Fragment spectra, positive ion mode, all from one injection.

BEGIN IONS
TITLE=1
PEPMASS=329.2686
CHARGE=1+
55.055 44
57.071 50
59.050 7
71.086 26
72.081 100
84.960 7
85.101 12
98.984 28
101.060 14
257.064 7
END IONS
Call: Tentative composition C19H37O4+. Retention time: 12.1 min.
Peak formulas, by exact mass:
  101.060 = C5H9O2+
  85.101 = C6H13+
  71.086 = C5H11+
  59.050 = C3H7O+
  57.071 = C4H9+
  55.055 = C4H7+

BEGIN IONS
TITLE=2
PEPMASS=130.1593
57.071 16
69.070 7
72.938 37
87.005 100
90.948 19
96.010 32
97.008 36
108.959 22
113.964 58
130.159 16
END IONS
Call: Tentative composition C8H20N+. This spectrum alone may not be enough to confirm it. Much of the strong signal is not assigned to this ion. Retention time: 12.1 min.

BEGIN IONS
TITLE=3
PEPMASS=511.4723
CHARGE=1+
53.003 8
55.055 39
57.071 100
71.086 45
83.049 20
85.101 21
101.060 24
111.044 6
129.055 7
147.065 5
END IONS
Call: Tentative composition C32H63O4+. Retention time: 12.1 min.
Peak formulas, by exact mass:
  147.065 = C6H11O4+
  129.055 = C6H9O3+
  111.044 = C6H7O2+
  101.060 = C5H9O2+
  85.101 = C6H13+
  83.049 = C5H7O+
  71.086 = C5H11+
  57.071 = C4H9+
  55.055 = C4H7+
  53.003 = C3HO+

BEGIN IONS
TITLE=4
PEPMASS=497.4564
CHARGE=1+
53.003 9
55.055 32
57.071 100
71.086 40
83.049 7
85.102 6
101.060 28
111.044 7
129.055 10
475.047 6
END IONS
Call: Tentative composition C31H61O4+. Likely class: Fatty Acyls. Retention time: 12.1 min.
Peak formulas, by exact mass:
  129.055 = C6H9O3+
  111.044 = C6H7O2+
  101.060 = C5H9O2+
  85.102 = C6H13+
  83.049 = C5H7O+
  71.086 = C5H11+
  57.071 = C4H9+
  55.055 = C4H7+
  53.003 = C3HO+

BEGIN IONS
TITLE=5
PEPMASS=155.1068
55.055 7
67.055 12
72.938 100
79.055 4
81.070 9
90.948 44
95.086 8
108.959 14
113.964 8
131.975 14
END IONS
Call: Ion C9H15O2+, likely [M+H]+ of C9H14O2; structure open. Much of the strong signal is not assigned to this ion. Retention time: 12.0 min.

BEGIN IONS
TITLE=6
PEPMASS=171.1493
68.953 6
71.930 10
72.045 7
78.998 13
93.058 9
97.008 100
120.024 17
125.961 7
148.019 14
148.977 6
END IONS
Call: Tentative composition C9H19N2O+. This spectrum alone may not be enough to confirm it. Much of the strong signal is not assigned to this ion. Retention time: 12.0 min.

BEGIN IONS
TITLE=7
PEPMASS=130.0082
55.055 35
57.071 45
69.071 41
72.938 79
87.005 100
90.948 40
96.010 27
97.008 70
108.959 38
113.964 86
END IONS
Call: Unknown. Retention time: 12.1 min.

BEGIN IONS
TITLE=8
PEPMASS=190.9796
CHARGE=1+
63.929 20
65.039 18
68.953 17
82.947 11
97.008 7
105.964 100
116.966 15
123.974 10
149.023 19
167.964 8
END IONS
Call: Probably not a sample metabolite as such: calcium adduct ion, CaC3H7N2O3S+. Retention time: 12.1 min.

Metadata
Instrument: Thermo-Fisher Q-Orbitrap MS/MS
Study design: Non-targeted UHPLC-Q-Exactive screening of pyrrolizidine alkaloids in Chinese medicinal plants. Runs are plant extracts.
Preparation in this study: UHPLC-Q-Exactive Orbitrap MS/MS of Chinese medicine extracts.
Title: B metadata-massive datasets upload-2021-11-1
